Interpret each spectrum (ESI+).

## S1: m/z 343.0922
196.0344 / 2
224.0354 / 2
251.0806 / 3
263.0801 / 9 C16H11N2O2+ (CH4O4 lost)
264.0821 / 2
279.0757 / 21 C16H11N2O3+ (CH2O2 + H2O lost)
280.0781 / 3
297.0893 / 3
307.0708 / 100 C17H11N2O4+ (2 H2O lost)
308.0736 / 20
309.0716 / 2
325.0806 / 38 C17H13N2O5+ (H2O lost)
326.0847 / 7
343.0921 / 2 precursor
Call: Likely formula C17H14N2O6 ([M+H]+, ion C17H15N2O6+). (p = 0.86). RT 2.2 min.

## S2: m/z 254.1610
70.0664 / 1
98.0591 / 6 C5H8NO+ (C6H12N4O lost)
99.0641 / 1
122.0952 / 3
125.0705 / 26 C6H9N2O+ (C5H11N3O lost)
126.0743 / 2
136.0613 / 1
137.0441 / 2
150.0955 / 1
153.0681 / 2
154.0734 / 2
167.1169 / 28 C9H15N2O+ (C2H5N3O lost)
168.1203 / 2
194.1280 / 4 C10H16N3O+ (CH4N2O lost)
195.1122 / 100 C10H15N2O2+ (CH5N3 lost)
196.1143 / 10
237.1335 / 2
254.1619 / 11 precursor
Call: Tentatively Verpacamide A, NC(N)=NCCCC1NC(=O)C2CCCN2C1=O or a related isomer (C11H19N5O2, [M+H]+). Likely class: Carboxylic acids and derivatives. (p = 0.68). RT 0.4 min.
Structure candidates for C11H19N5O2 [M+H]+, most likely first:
- 0.68 Verpacamide A, NC(N)=NCCCC1NC(=O)C2CCCN2C1=O
- 0.32 not listed

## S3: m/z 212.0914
91.0544 / 4
92.0492 / 4
93.0696 / 3
103.0544 / 6 C8H7+ (C2H7NO4 lost)
105.0586 / 4
106.0282 / 4
108.0437 / 4
120.0441 / 7 C7H6NO+ (C3H8O3 lost)
120.0802 / 62 C8H10N+ (C2H4O4 lost)
121.0250 / 3
121.0850 / 4
130.0642 / 6 C9H8N+ (CH6O4 lost)
131.0488 / 3
132.0806 / 4
133.0522 / 8
134.0229 / 6 C7H4NO2+ (C3H10O2 lost)
135.0308 / 11
136.0379 / 4 C7H6NO2+ (C3H8O2 lost)
146.0597 / 3
148.0392 / 4 C8H6NO2+ (C2H8O2 lost)
148.0753 / 68 C9H10NO+ (CH2O2 + H2O lost)
149.0785 / 5
152.0337 / 7 C7H6NO3+ (C3H8O lost)
153.0431 / 7
158.0593 / 3
176.0701 / 100 C10H10NO2+ (2 H2O lost)
177.0729 / 6
194.0804 / 14 C10H12NO3+ (H2O lost)
Call: Tentatively CC(O)CNc1c(O)cccc1C(=O)O or a related isomer (C10H13NO4, [M+H]+). Likely class: Benzene and substituted derivatives. (p = 0.59). RT 0.5 min.
Structure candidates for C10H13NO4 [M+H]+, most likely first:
- 0.17 CC(O)CNc1cc(C(=O)O)ccc1O
- 0.10 CC(O)CNc1c(O)cccc1C(=O)O
- 0.07 CC(O)CNc1ccc(O)c(C(=O)O)c1 (in silico)
- 0.66 not listed

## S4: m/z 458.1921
108.0427 / 4
123.0679 / 5
124.0754 / 17 C7H10NO+
138.0907 / 74 C8H12NO+
139.0952 / 9
168.0669 / 6
226.0464 / 4 C8H8N3O5+
244.0620 / 5
258.0778 / 3
271.1096 / 3
281.0908 / 12 C16H13N2O3+ (C7H15NO4 lost)
285.0860 / 2
286.0688 / 24
287.0734 / 6
299.1026 / 85 C16H15N2O4+ (C7H13NO3 lost)
300.1047 / 18
301.1068 / 4
303.0971 / 22 C15H15N2O5+ (C8H13NO2 lost)
304.0823 / 30 C15H14NO6+ (C8H14N2O lost)
305.0854 / 6
317.1129 / 100 C16H17N2O5+ (C7H11NO2 lost)
318.1159 / 19
321.1097 / 31
322.1117 / 3
458.1921 / 3 precursor
Call: Tentative composition C23H28N3O7+. (p = 0.82). RT 3.1 min.

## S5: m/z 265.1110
84.0797 / 5 C5H10N+ (C7H7N3OS lost)
87.0455 / 7
98.9746 / 9
108.0444 / 10 C6H6NO+ (C6H11N3S lost)
110.0714 / 5 C5H8N3+ (C7H9NOS lost)
114.0902 / 23 C6H12NO+ (C6H5N3S lost)
118.0873 / 5
122.0709 / 76 C6H8N3+ (C6H9NOS lost)
130.0491 / 5
132.1016 / 100
133.1075 / 15
136.0395 / 14
144.0480 / 25 C6H10NOS+ (C6H7N3 lost)
154.0489 / 5
161.0834 / 5
178.0342 / 7
189.0452 / 5
196.0455 / 12
212.0377 / 8
220.9796 / 5
222.0257 / 16
Call: Tentative composition C12H17N4OS+. Likely class: Diazines. (p = 0.57). RT 0.3 min.

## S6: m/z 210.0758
80.0492 / 9 C5H6N+ (C5H6O4 lost)
81.0348 / 2
92.0497 / 2
108.0438 / 67 C6H6NO+ (C4H6O3 lost)
109.0281 / 1
109.0487 / 3
110.0604 / 7 C6H8NO+ (C4H4O3 lost)
136.0388 / 100 C7H6NO2+ (C3H6O2 lost)
136.0743 / 3
137.0425 / 7
164.0717 / 4
166.0826 / 2
192.0653 / 30 C10H10NO3+ (H2O lost)
193.0689 / 3
210.0740 / 1 precursor
Call: Likely 2-hydroxy-5-(propanoylamino)benzoic acid, CCC(=O)Nc1ccc(O)c(C(=O)O)c1 (C10H11NO4, [M+H]+). Likely class: Benzene and substituted derivatives. (p = 0.79). RT 2.7 min.
Structure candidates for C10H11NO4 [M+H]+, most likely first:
- 0.79 2-hydroxy-5-(propanoylamino)benzoic acid, CCC(=O)Nc1ccc(O)c(C(=O)O)c1
- 0.21 not listed

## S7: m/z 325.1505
138.0656 / 3
143.0565 / 9 C4H7N4O2+ (C10H14O3 lost)
148.0514 / 11
181.0857 / 100 C10H13O3+ (C4H8N4O2 lost)
182.0881 / 9
325.1486 / 12 precursor
Call: Likely formula C14H20N4O5 ([M+H]+, ion C14H21N4O5+). (p = 0.72). RT 2.3 min.

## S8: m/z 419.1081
305.0541 / 5 C17H9N2O4+ (C2H10O5 lost)
319.0689 / 4
321.0789 / 3
339.0994 / 4 C18H15N2O5+ (CH4O4 lost)
347.0604 / 5
365.0766 / 8 C19H13N2O6+ (3 H2O lost)
366.0809 / 3
383.0876 / 100 C19H15N2O7+ (2 H2O lost)
384.0899 / 17
385.0882 / 7
401.0969 / 96 C19H17N2O8+ (H2O lost)
402.1017 / 16
403.1077 / 4
419.1103 / 9 precursor
Call: Tentative composition C19H19N2O9+. (p = 0.67). RT 0.5 min.

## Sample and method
Organism or sample type: Homo sapiens
Mass spectrometer: impact
Material: feces
Treatment: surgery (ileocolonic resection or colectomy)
Clinical group: ulcerative colitis
Study: SEED Grants - IBD Fecal
